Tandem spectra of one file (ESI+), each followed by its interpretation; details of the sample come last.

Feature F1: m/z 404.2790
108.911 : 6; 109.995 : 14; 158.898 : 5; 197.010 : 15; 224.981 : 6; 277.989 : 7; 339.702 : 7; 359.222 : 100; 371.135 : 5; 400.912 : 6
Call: Best ion formula, uncertain: C24H38NO4+. This scan alone may not settle the call. Retention time: 2.9 min.
Peak assignments: m/z 359.222 C22H31O4+ loss of C2H7N

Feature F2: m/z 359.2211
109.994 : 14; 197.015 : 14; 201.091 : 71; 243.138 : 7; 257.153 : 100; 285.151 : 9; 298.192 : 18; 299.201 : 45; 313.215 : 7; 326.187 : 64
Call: C22H31O4+; most likely C22H30O4 as [M+H]+. No structure assigned. Retention time: 2.9 min.
Peak assignments: m/z 326.187 C21H26O3+• | m/z 313.215 C21H29O2+ loss of CH2O2 | m/z 299.201 C20H27O2+ loss of C2H4O2 | m/z 298.192 C20H26O2+• | m/z 257.153 C17H21O2+ loss of C5H10O2 | m/z 243.138 C16H19O2+ loss of C6H12O2 | m/z 201.091 C13H13O2+ loss of C9H18O2
Structure candidates for C22H30O4 [M+H]+, most likely first: CCCC(CC(=O)O)c1c2c(cc3c1OC(C)C(C)C3)C=CC(C)(C)O2 (in silico), p=5% | CC(=O)OC1CC(C)(C)C2CC(=O)c3cc(C(C)C)c(O)cc3C2(C)C1, p=5% | COC(=O)C1(C)CCCC2(C)c3ccc(C(C)C)c(OC)c3C(=O)CC12, p=5% | something else, p=85%

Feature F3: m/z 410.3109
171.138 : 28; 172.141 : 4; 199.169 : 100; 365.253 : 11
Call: Losses from the precursor: C2H7N to 365.253. Candidate ion formulas, none certain: C20H44NO7+ (score 0.48, explains 81%). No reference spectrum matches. Retention time: 3.2 min.

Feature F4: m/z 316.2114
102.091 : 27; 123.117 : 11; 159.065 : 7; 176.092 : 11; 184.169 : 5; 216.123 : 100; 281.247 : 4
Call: Tentatively COC(=O)CCC(=O)OCCN1C(C)(C)CC(O)CC1(C)C (C16H29NO5, [M+H]+). Retention time: 3.3 min.
Peak assignments: m/z 216.123 C10H18NO4+ loss of C6H12O | m/z 184.169 C11H22NO+ loss of C5H8O4 | m/z 176.092 C7H14NO4+ loss of C9H16O | m/z 159.065 C7H11O4+ loss of C9H19NO | m/z 123.117 C9H15+ loss of C7H15NO5 | m/z 102.091 C5H12NO+
Structure candidates for C16H29NO5 [M+H]+, most likely first: COC(=O)CCC(=O)OCCN1C(C)(C)CC(O)CC1(C)C, p=63% | C=C(CC(=O)OC)OOCCN1C(C)(C)CC(O)CC1(C)C, p=6% | COC(=O)CCC(=O)OCCN1C(C)(C)CCC(O)C1(C)C, p=3% | something else, p=28%

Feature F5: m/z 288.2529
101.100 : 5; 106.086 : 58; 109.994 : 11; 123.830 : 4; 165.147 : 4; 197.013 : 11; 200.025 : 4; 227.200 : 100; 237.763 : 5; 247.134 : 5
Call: Tentatively Lauryl diethanolamide, CCCCCCCCCCCC(=O)N(CCO)CCO or a related isomer (C16H33NO3, [M+H]+). Likely class: Fatty Acyls. Retention time: 3.4 min.
Peak assignments: m/z 227.200 C14H27O2+ loss of C2H7NO | m/z 106.086 C4H12NO2+ loss of C12H22O
Structure candidates for C16H33NO3 [M+H]+, most likely first: Lauryl diethanolamide, CCCCCCCCCCCC(=O)N(CCO)CCO, p=62% | something else, p=38%

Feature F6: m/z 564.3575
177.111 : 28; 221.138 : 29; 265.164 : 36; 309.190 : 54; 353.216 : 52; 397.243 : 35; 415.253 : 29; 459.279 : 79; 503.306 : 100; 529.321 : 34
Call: Tentatively dodecaethylene glycol, OCCOCCOCCOCCOCCOCCOCCOCCOCCOCCOCCOCCO (C24H50O13, [M+NH4]+). Likely class: Organooxygen compounds. Retention time: 3.6 min.
Peak assignments: m/z 529.321 C24H49O12+ loss of H2O + NH3 | m/z 503.306 C22H47O12+ loss of C2H7NO | m/z 459.279 C20H43O11+ loss of C4H11NO2 | m/z 415.253 C18H39O10+ loss of C6H15NO3 | m/z 309.190 C14H29O7+ | m/z 265.164 C12H25O6+ | m/z 221.138 C10H21O5+ | m/z 177.111 C8H17O4+
Structure candidates for C24H50O13 [M+NH4]+, most likely first: dodecaethylene glycol, OCCOCCOCCOCCOCCOCCOCCOCCOCCOCCOCCOCCO, p=67% | something else, p=33%

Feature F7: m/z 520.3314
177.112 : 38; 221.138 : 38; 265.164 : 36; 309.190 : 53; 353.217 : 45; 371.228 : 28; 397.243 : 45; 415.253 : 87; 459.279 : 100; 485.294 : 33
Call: Tentatively undecaethylene glycol, OCCOCCOCCOCCOCCOCCOCCOCCOCCOCCOCCO (C22H46O12, [M+NH4]+). Likely class: Organooxygen compounds. Retention time: 3.7 min.
Peak assignments: m/z 485.294 C22H45O11+ loss of H2O + NH3 | m/z 459.279 C20H43O11+ loss of C2H7NO | m/z 415.253 C18H39O10+ loss of C4H11NO2 | m/z 371.228 C16H35O9+ loss of C6H15NO3 | m/z 265.164 C12H25O6+ | m/z 221.138 C10H21O5+ | m/z 177.112 C8H17O4+
Structure candidates for C22H46O12 [M+NH4]+, most likely first: undecaethylene glycol, OCCOCCOCCOCCOCCOCCOCCOCCOCCOCCOCCO, p=65% | something else, p=35%

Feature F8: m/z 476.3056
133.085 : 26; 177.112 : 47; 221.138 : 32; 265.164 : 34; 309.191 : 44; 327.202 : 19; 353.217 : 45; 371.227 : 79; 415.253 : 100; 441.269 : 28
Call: Tentatively decaethylene glycol, OCCOCCOCCOCCOCCOCCOCCOCCOCCOCCO (C20H42O11, [M+NH4]+). Likely class: Organooxygen compounds. Retention time: 3.7 min.
Peak assignments: m/z 441.269 C20H41O10+ loss of H2O + NH3 | m/z 415.253 C18H39O10+ loss of C2H7NO | m/z 371.227 C16H35O9+ loss of C4H11NO2 | m/z 327.202 C14H31O8+ loss of C6H15NO3 | m/z 221.138 C10H21O5+ | m/z 177.112 C8H17O4+ | m/z 133.085 C6H13O3+
Structure candidates for C20H42O11 [M+NH4]+, most likely first: decaethylene glycol, OCCOCCOCCOCCOCCOCCOCCOCCOCCOCCO, p=53% | CC(O)OCCOCCOCCOCCOCCOCCOCCOCCOCCO (in silico), p=5% | something else, p=42%

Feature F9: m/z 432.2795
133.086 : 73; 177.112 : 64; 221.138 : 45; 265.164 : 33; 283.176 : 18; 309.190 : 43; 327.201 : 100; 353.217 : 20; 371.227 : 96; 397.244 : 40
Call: Tentatively Nonaethylene glycol, OCCOCCOCCOCCOCCOCCOCCOCCOCCO (C18H38O10, [M+NH4]+). Likely class: Organooxygen compounds. Retention time: 3.8 min.
Peak assignments: m/z 371.227 C16H35O9+ loss of C2H7NO | m/z 353.217 C16H33O8+ loss of C2H9NO2 | m/z 327.201 C14H31O8+ loss of C4H11NO2 | m/z 283.176 C12H27O7+ loss of C6H15NO3 | m/z 221.138 C10H21O5+ | m/z 177.112 C8H17O4+ | m/z 133.086 C6H13O3+
Structure candidates for C18H38O10 [M+NH4]+, most likely first: Nonaethylene glycol, OCCOCCOCCOCCOCCOCCOCCOCCOCCO, p=61% | CC(O)OCCOCCOCCOCCOCCOCCOCCOCCO (in silico), p=4% | something else, p=35%

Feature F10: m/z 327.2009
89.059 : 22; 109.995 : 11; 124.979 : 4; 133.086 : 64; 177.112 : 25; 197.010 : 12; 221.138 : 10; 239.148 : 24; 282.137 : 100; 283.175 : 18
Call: Best ion formula, uncertain: C14H31O8+. Likely class: Organooxygen compounds. Retention time: 3.9 min.
Peak assignments: m/z 283.175 C12H27O7+ loss of C2H4O | m/z 239.148 C10H23O6+ loss of C4H8O2 | m/z 221.138 C10H21O5+ loss of C4H10O3 | m/z 177.112 C8H17O4+ loss of C6H14O4 | m/z 133.086 C6H13O3+ loss of C8H18O5 | m/z 89.059 C4H9O2+

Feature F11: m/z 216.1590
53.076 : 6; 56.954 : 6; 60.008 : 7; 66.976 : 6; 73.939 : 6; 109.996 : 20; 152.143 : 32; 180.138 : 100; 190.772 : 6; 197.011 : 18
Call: Losses from the precursor: 2 H2O to 180.138, CH2O2 + H2O to 152.143. By mass alone: 152.143 C10H18N+. Candidate ion formulas, none certain: C11H22NO3+ (score 0.35, explains 44%). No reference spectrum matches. Retention time: 4.2 min.

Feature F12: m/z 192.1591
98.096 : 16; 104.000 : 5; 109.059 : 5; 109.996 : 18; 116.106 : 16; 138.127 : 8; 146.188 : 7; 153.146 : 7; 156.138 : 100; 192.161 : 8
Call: Tentatively Triisopropanolamine, CC(O)CN(CC(C)O)CC(C)O (C9H21NO3, [M+H]+). Retention time: 4.3 min.
Peak assignments: m/z 192.161 C9H22NO3+ (precursor) | m/z 156.138 C9H18NO+ loss of 2 H2O | m/z 138.127 C9H16N+ loss of 3 H2O | m/z 116.106 C6H14NO+ loss of C3H8O2 | m/z 98.096 C6H12N+ loss of C3H10O3
Structure candidates for C9H21NO3 [M+H]+, most likely first: Triisopropanolamine, CC(O)CN(CC(C)O)CC(C)O, p=63% | something else, p=37%

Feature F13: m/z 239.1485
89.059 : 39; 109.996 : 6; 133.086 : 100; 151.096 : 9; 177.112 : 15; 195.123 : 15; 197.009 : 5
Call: [M+H]+ of C10H22O6, probably pentaethylene glycol, OCCOCCOCCOCCOCCO. Retention time: 4.4 min.
Peak assignments: m/z 195.123 C8H19O5+ loss of C2H4O | m/z 177.112 C8H17O4+ (*CCOCCOCCOCCO) | m/z 151.096 C6H15O4+ (*OCCOCCOCCO) | m/z 133.086 C6H13O3+ (*CCOCCOCCO) | m/z 89.059 C4H9O2+ (*CCOCCO)
Structure candidates for C10H22O6 [M+H]+, most likely first: pentaethylene glycol, OCCOCCOCCOCCOCCO, p=88% | something else, p=12%

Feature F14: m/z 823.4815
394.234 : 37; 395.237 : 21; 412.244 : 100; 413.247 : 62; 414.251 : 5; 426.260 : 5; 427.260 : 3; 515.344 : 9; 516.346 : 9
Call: Best ion formula, uncertain: C36H77N2O14P2+. Another ion of the same compound would help confirm this. Retention time: 4.6 min.
Peak assignments: m/z 515.344 C23H52N2O8P+

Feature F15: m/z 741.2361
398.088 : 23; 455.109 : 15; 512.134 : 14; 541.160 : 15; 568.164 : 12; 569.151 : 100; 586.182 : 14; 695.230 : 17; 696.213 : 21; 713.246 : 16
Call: Losses from the precursor: CH3NO to 696.213, CH2O2 to 695.230. No formula scored well. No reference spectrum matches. Retention time: 4.8 min.

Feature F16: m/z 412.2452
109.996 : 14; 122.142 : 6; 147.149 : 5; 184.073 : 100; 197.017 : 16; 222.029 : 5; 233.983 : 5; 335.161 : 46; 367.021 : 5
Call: Tentatively the lipid LPC 10:0 (C18H38NO7P, [M+H]+). Retention time: 4.9 min.
Peak assignments: m/z 335.161 C15H28O6P+ loss of C3H11NO | m/z 184.073 C5H15NO4P+

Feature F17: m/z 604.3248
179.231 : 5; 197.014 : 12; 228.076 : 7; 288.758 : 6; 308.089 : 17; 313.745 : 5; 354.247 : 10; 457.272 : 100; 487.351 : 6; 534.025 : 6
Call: Candidate ion formulas, none certain: C31H51NNaO7S+ (score 0.13, explains 77%). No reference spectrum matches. Retention time: 5.0 min.

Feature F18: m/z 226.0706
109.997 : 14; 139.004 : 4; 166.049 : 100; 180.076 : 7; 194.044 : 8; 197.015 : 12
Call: Losses from the precursor: C2H4O2 to 166.049. Candidate ion formulas, none certain: C10H12NO5+ (score 0.48, explains 52%). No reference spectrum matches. Retention time: 5.4 min.

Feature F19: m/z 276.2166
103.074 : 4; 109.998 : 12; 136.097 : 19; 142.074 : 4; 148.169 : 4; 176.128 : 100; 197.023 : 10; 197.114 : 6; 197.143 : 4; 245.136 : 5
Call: By mass alone: 136.097 C5H14NO3+. Candidate ion formulas, none certain: C14H30NO4+ (score 0.38, explains 43%). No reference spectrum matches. Retention time: 6.6 min.

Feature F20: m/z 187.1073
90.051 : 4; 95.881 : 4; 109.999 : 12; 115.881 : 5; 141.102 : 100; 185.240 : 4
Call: C8H15N2O3+; most likely C8H14N2O3 as [M+H]+. No structure assigned. Likely class: Carboxylic acids and derivatives. Retention time: 7.4 min.
Peak assignments: m/z 141.102 C7H13N2O+ loss of CH2O2

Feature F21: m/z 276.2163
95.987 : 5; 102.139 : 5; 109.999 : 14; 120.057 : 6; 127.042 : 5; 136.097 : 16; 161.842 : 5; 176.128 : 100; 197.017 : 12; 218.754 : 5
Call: Best ion formula, uncertain: C14H30NO4+. Retention time: 7.7 min.
Peak assignments: m/z 176.128 C8H18NO3+ loss of C6H12O | m/z 136.097 C5H14NO3+ loss of C9H16O
Structure candidates for C14H29NO4 [M+H]+, most likely first: CC1(C)CC(O)CC(C)(C)N1CC(O)COCCO (in silico), p=14% | something else, p=86%

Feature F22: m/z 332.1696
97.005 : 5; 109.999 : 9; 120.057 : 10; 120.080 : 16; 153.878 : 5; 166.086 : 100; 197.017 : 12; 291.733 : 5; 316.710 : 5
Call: By mass alone: 120.080 C8H10N+. Candidate ion formulas, none certain: C15H26NO7+ (score 0.42, explains 62%). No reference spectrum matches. Retention time: 7.7 min.

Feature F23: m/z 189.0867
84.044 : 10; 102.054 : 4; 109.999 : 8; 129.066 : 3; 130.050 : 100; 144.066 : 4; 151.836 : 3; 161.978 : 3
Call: Best ion formula, uncertain: C7H13N2O4+. Likely class: Carboxylic acids and derivatives. Retention time: 8.0 min.
Peak assignments: m/z 130.050 C5H8NO3+ loss of C2H5NO | m/z 102.054 C4H8NO2+ loss of C3H5NO2 | m/z 84.044 C4H6NO+ loss of C3H7NO3
Structure candidates for C7H12N2O4 [M+H]+, most likely first: Aceglutamide, CC(=O)NC(CCC(N)=O)C(=O)O, p=21% | something else, p=79%

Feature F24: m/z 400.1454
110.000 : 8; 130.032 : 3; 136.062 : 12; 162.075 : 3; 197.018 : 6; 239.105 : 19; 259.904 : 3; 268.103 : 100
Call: Best ion formula, uncertain: C15H22N5O8+. Retention time: 8.6 min.
Peak assignments: m/z 268.103 C10H14N5O4+ loss of C5H8O4 | m/z 239.105 C14H13N3O+• | m/z 197.018 C7H5N2O5+ | m/z 136.062 C5H6N5+
Structure candidates for C15H21N5O8 [M+H]+, most likely first: OCC1OC(Nc2ncnc3c2ncn3C2OC(CO)C(O)C2O)C(O)C1O, p=19% | Nc1ncnc2c1ncn2C1OC(COC2OC(CO)C(O)C2O)C(O)C1O, p=11% | N=c1c2ncn(C3OC(CO)C(O)C3O)c2ncn1C1OC(CO)C(O)C1O, p=6% | Nc1ncnc2c1ncn2C1OC(COC2OCC(O)C(O)C2O)C(O)C1O, p=5% | something else, p=59%

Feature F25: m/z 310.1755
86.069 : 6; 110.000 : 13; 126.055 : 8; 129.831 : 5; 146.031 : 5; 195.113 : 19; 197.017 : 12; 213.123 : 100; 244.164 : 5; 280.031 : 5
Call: Tentatively Pro-Pro-Pro, O=C(O)C1CCCN1C(=O)C1CCCN1C(=O)C1CCCN1 or a related isomer (C15H23N3O4, [M+H]+). Retention time: 9.3 min.
Peak assignments: m/z 244.164 C11H22N3O3+ loss of C4H2O | m/z 213.123 C10H17N2O3+ loss of C5H7NO | m/z 195.113 C10H15N2O2+ loss of C5H9NO2 | m/z 126.055 C6H8NO2+ loss of C9H16N2O2
Structure candidates for C15H23N3O4 [M+H]+, most likely first: Pro-Pro-Pro, O=C(O)C1CCCN1C(=O)C1CCCN1C(=O)C1CCCN1, p=52% | something else, p=48%

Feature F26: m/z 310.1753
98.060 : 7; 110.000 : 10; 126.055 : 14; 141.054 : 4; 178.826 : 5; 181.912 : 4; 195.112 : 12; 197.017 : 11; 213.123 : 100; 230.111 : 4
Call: Tentatively Pro-Pro-Pro, O=C(O)C1CCCN1C(=O)C1CCCN1C(=O)C1CCCN1 or a related isomer (C15H23N3O4, [M+H]+). Retention time: 9.7 min.
Peak assignments: m/z 213.123 C10H17N2O3+ loss of C5H7NO | m/z 195.112 C10H15N2O2+ loss of C5H9NO2 | m/z 141.054 C7H9O3+ loss of C8H15N3O | m/z 126.055 C6H8NO2+ loss of C9H16N2O2 | m/z 98.060 C5H8NO+
Structure candidates for C15H23N3O4 [M+H]+, most likely first: Pro-Pro-Pro, O=C(O)C1CCCN1C(=O)C1CCCN1C(=O)C1CCCN1, p=53% | something else, p=47%

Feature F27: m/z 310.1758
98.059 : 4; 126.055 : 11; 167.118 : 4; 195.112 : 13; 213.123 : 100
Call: Tentatively Pro-Pro-Pro, O=C(O)C1CCCN1C(=O)C1CCCN1C(=O)C1CCCN1 or a related isomer (C15H23N3O4, [M+H]+). Retention time: 10.0 min.
Peak assignments: m/z 213.123 C10H17N2O3+ loss of C5H7NO | m/z 195.112 C10H15N2O2+ loss of C5H9NO2 | m/z 126.055 C6H8NO2+ loss of C9H16N2O2 | m/z 98.059 C5H8NO+
Structure candidates for C15H23N3O4 [M+H]+, most likely first: Pro-Pro-Pro, O=C(O)C1CCCN1C(=O)C1CCCN1C(=O)C1CCCN1, p=54% | something else, p=46%

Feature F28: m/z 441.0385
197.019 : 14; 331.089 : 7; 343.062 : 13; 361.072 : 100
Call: Tentatively Cc1ncc(Cn2c(C)c(CCOP(=O)(O)OP(=O)(O)O)sc2=O)c(N)n1 (C12H18N4O8P2S, [M+H]+). Retention time: 10.1 min.
Peak assignments: m/z 361.072 C12H18N4O5PS+ loss of HPO3 | m/z 343.062 C12H16N4O4PS+ loss of H3PO4
Structure candidates for C12H18N4O8P2S [M+H]+, most likely first: Cc1ncc(Cn2c(C)c(CCOP(=O)(O)OP(=O)(O)O)sc2=O)c(N)n1, p=55% | something else, p=45%

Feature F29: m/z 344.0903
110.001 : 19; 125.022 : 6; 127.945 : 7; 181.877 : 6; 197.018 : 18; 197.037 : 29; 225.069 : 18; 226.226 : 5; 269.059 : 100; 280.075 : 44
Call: Losses from the precursor: CH2O2 + H2O to 280.075, C2H5NO2 to 269.059. No formula scored well. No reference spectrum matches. Retention time: 10.2 min.

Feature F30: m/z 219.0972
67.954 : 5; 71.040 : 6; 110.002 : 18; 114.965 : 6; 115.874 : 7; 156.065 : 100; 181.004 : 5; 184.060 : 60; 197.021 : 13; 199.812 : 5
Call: Best ion formula, uncertain: C8H15N2O5+. The call may need more than this one scan. Retention time: 11.1 min.
Peak assignments: m/z 184.060 C8H10NO4+ loss of H2O + NH3 | m/z 156.065 C7H10NO3+ loss of CH5NO2

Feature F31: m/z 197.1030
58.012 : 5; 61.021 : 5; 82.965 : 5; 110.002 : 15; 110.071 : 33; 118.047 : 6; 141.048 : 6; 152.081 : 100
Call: C8H13N4O2+; most likely C8H12N4O2 as [M+H]+. No structure assigned. Retention time: 11.3 min.
Peak assignments: m/z 152.081 C7H10N3O+ loss of CH3NO | m/z 110.071 C5H8N3+ loss of C3H5NO2

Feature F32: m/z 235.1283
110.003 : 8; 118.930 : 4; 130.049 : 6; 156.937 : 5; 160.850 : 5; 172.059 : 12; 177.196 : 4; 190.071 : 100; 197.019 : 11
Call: Best ion formula, uncertain: C9H19N2O5+. The call may need more than this one scan. Retention time: 11.6 min.
Peak assignments: m/z 190.071 C7H12NO5+ loss of C2H7N | m/z 172.059 C7H10NO4+ loss of C2H9NO | m/z 130.049 C5H8NO3+ loss of C4H11NO2
Structure candidates for C9H15NO5 [M+NH4]+, most likely first: 2-(butanoylamino)pentanedioic acid, CCCC(=O)NC(CCC(=O)O)C(=O)O, p=43% | something else, p=57%

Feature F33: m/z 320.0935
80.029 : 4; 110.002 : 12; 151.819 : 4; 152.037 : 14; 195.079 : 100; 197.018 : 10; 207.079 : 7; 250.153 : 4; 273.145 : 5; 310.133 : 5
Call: Candidate ion formulas, none certain: C16H18NO4S+ (score 0.38, explains 51%). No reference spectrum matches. Retention time: 11.7 min.

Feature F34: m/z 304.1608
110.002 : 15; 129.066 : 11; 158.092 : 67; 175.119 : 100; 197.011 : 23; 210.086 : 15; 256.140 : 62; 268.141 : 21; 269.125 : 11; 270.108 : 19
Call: C11H22N5O5+; most likely C11H21N5O5 as [M+H]+. No structure assigned. Retention time: 12.8 min.
Peak assignments: m/z 269.125 C11H17N4O4+ loss of H2O + NH3 | m/z 268.141 C11H18N5O3+ loss of 2 H2O | m/z 256.140 C10H18N5O3+ loss of CH4O2 | m/z 210.086 C9H12N3O3+ loss of C2H10N2O2 | m/z 175.119 C6H15N4O2+ loss of C5H7NO3 | m/z 158.092 C6H12N3O2+ loss of C5H10N2O3 | m/z 129.066 C5H9N2O2+ loss of C6H13N3O3

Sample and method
Species: Schizosaccharomyces pombe
Mass spectrometer: LTQ Orbitrap Classic (Thermo Scientific)
Material: cell extract
Data set: MetaboLights MTBLS316 - GNPS Specific biomarkers for stochastic division patterns and starvation-induced quiescence under limited glucose levels in fission yeast
